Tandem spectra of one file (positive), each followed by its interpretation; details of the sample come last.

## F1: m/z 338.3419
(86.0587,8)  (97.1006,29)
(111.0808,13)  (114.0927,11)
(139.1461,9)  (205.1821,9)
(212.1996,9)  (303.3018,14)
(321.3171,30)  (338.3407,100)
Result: Ion formula C22H44NO+; adduct and structure open. It comes off at 466 s.

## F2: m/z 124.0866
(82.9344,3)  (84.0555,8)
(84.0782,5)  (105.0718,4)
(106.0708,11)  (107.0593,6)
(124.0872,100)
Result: Neutral losses: NH3 to 107.0593. Main product ions: 107.0593 C6H7N2+, 84.0555 C3H6N3+. Likely formula C6H9N3 ([M+H]+, ion C6H10N3+). It comes off at 527 s.

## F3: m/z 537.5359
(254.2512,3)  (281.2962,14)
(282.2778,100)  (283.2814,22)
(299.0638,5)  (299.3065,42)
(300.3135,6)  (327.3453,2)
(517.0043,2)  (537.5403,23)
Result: [M+H]+ of C34H68N2O2; a weak lead is N-[2-(hexadecanoylamino)ethyl]hexadecanamide, CCCCCCCCCCCCCCCC(=O)NCCNC(=O)CCCCCCCCCCCCCCC or something close to it. Class: Fatty Acyls. This scan alone may not settle the call. It comes off at 447 s.
Chance of each structure for C34H68N2O2 [M+H]+: N-[2-(hexadecanoylamino)ethyl]hexadecanamide, CCCCCCCCCCCCCCCC(=O)NCCNC(=O)CCCCCCCCCCCCCCC 0.63; none of these 0.37

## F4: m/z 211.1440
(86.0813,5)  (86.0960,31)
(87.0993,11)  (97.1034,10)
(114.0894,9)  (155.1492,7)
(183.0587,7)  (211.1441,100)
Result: Likely formula C11H18N2O2 ([M+H]+, ion C11H19N2O2+). It comes off at 484 s.

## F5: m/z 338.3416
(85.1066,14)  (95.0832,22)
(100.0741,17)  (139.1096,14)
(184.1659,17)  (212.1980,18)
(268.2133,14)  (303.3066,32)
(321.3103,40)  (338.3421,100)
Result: Best ion formula, uncertain: C22H44NO+. It comes off at 466 s.

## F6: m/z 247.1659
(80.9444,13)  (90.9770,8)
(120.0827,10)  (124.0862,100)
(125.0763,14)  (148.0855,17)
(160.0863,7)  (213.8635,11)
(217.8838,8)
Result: Best ion formula, uncertain: C12H19N6+. This scan alone may not settle the call. It comes off at 526 s.

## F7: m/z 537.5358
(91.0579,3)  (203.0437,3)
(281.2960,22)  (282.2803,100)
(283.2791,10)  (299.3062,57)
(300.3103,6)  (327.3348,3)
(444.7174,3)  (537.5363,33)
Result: Main product ions: 299.3062 C18H39N2O+, 282.2803 C18H36NO+, 281.2960 C18H37N2+. [M+H]+ of C34H68N2O2; a weak lead is N-[2-(hexadecanoylamino)ethyl]hexadecanamide, CCCCCCCCCCCCCCCC(=O)NCCNC(=O)CCCCCCCCCCCCCCC or something close to it. Class: Fatty Acyls. It comes off at 445 s.
Chance of each structure for C34H68N2O2 [M+H]+: N-[2-(hexadecanoylamino)ethyl]hexadecanamide, CCCCCCCCCCCCCCCC(=O)NCCNC(=O)CCCCCCCCCCCCCCC 0.66; none of these 0.34

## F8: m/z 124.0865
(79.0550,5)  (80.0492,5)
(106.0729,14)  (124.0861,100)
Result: Ion formula C6H10N3+; adduct and structure open. This scan alone may not settle the call. It comes off at 517 s.

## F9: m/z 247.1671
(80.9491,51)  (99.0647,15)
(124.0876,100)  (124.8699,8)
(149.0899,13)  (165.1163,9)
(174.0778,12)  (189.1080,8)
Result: Best ion formula, uncertain: C12H19N6+. This scan alone may not settle the call. It comes off at 529 s.

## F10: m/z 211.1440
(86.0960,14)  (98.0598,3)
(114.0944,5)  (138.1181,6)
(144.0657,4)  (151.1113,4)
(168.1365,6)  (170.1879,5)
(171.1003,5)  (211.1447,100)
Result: Likely formula C11H18N2O2 ([M+H]+, ion C11H19N2O2+). It comes off at 486 s.

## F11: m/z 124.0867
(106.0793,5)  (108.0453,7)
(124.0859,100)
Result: Best ion formula, uncertain: C6H10N3+. This scan alone may not settle the call. It comes off at 515 s.

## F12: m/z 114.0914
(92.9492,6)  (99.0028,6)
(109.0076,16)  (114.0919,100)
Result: Ion formula C6H12NO+; adduct and structure open. It comes off at 477 s.

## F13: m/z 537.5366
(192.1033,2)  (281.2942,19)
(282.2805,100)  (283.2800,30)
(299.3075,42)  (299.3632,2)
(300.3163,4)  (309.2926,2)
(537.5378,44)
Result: [M+H]+ of C34H68N2O2; a weak lead is N-[2-(hexadecanoylamino)ethyl]hexadecanamide, CCCCCCCCCCCCCCCC(=O)NCCNC(=O)CCCCCCCCCCCCCCC or something close to it. Class: Fatty Acyls. This scan alone may not settle the call. It comes off at 447 s.
Chance of each structure for C34H68N2O2 [M+H]+: N-[2-(hexadecanoylamino)ethyl]hexadecanamide, CCCCCCCCCCCCCCCC(=O)NCCNC(=O)CCCCCCCCCCCCCCC 0.63; none of these 0.37

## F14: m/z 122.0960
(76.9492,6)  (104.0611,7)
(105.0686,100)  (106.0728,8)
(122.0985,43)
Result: Neutral losses: NH3 to 105.0686. Best ion formula, uncertain: C8H12N+. Class: Benzene and substituted derivatives. This scan alone may not settle the call. It comes off at 400 s.

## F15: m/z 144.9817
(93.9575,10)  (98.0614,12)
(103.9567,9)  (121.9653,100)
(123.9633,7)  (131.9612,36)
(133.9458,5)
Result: Reads as inorganic or metal-containing ion. It comes off at 521 s.

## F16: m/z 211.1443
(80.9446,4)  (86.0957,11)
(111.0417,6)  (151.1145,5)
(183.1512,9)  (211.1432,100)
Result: Likely formula C11H18N2O2 ([M+H]+, ion C11H19N2O2+). It comes off at 391 s.

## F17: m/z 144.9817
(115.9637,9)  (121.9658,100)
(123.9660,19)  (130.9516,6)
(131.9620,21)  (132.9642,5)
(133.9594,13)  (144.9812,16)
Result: Reads as inorganic or metal-containing ion. It comes off at 519 s.

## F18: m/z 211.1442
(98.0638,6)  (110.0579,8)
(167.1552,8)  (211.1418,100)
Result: Neutral losses: CO2 to 167.1552. Likely formula C11H18N2O2 ([M+H]+, ion C11H19N2O2+). It comes off at 452 s.

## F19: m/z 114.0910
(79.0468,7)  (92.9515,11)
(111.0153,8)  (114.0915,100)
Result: Ion formula C6H12NO+; adduct and structure open. It comes off at 499 s.

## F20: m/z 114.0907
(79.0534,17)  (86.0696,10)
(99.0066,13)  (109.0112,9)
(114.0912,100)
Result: Neutral losses: H2O + NH3 to 79.0534. Ion formula C6H12NO+; adduct and structure open. It comes off at 492 s.

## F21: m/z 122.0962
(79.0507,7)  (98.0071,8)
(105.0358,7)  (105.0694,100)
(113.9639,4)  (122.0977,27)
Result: Neutral losses: NH3 to 105.0694. Ion formula C8H12N+; adduct and structure open. This scan alone may not settle the call. It comes off at 407 s.

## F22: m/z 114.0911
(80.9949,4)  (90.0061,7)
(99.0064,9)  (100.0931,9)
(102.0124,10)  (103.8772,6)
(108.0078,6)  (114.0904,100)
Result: Ion formula C6H12NO+; adduct and structure open. It comes off at 483 s.

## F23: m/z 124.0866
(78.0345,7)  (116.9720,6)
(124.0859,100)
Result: Likely formula C6H9N3 ([M+H]+, ion C6H10N3+). This scan alone may not settle the call. It comes off at 521 s.
Chance of each structure for C6H9N3 [M+H]+: 2-amino-4,6-dimethylpyrimidine, Cc1cc(C)nc(N)n1 0.44; 2,5-dimethylpyrimidin-4-amine, Cc1ncc(C)c(N)n1 0.07; 2,6,7,7a-tetrahydro-1H-imidazo[4,5-c]pyridine, C1=NCCC2NCN=C12 0.03; none of these 0.46

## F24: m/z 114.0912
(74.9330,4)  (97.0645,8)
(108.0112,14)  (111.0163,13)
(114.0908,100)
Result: Neutral losses: NH3 to 97.0645. Ion formula C6H12NO+; adduct and structure open. It comes off at 489 s.

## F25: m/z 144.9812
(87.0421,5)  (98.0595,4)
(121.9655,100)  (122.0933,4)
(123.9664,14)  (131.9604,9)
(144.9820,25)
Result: Reads as inorganic or metal-containing ion. It comes off at 519 s.

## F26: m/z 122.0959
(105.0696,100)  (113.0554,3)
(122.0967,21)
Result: Neutral losses: NH3 to 105.0696. Ion formula C8H12N+; adduct and structure open. Class: Benzene and substituted derivatives. This scan alone may not settle the call. It comes off at 447 s.

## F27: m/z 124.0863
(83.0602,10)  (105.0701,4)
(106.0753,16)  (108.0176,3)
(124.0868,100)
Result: Ion formula C6H10N3+; adduct and structure open. This scan alone may not settle the call. It comes off at 518 s.

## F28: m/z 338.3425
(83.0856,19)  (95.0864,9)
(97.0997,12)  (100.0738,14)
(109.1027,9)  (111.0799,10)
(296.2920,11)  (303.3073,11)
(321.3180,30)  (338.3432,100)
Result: Ion formula C22H44NO+; adduct and structure open. This scan alone may not settle the call. It comes off at 464 s.

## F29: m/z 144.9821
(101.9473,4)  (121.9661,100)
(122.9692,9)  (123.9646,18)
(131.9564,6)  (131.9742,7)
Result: Reads as inorganic or metal-containing ion. It comes off at 527 s.

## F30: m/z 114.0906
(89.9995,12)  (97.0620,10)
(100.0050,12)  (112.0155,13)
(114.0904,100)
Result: Best ion formula, uncertain: C6H12NO+. This scan alone may not settle the call. It comes off at 483 s.

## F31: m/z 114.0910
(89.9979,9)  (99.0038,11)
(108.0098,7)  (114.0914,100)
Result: Best ion formula, uncertain: C6H12NO+. It comes off at 496 s.

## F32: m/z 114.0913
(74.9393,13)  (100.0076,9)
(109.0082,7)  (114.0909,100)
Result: Best ion formula, uncertain: C6H12NO+. This scan alone may not settle the call. It comes off at 522 s.

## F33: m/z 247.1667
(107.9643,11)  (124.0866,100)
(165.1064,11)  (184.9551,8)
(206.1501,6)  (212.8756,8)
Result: Best ion formula, uncertain: C12H19N6+. This scan alone may not settle the call. It comes off at 528 s.

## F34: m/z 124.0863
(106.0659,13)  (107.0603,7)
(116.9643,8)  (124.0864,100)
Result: Neutral losses: NH3 to 107.0603. Likely formula C6H9N3 ([M+H]+, ion C6H10N3+). It comes off at 509 s.

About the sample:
Study organism: Homo sapiens
Instrument: maXis
Sample metadata: strain: Prevotella timonensis CRIS 5C-B1; method: C18 reverse phase, positive ESI, maXis Impact HD; material: culture supernatant; setting: anaerobic; medium: reinforced clostridial medium; extract: SPE, 100% methanol elution
Data set: HMP cultures full set
Accession: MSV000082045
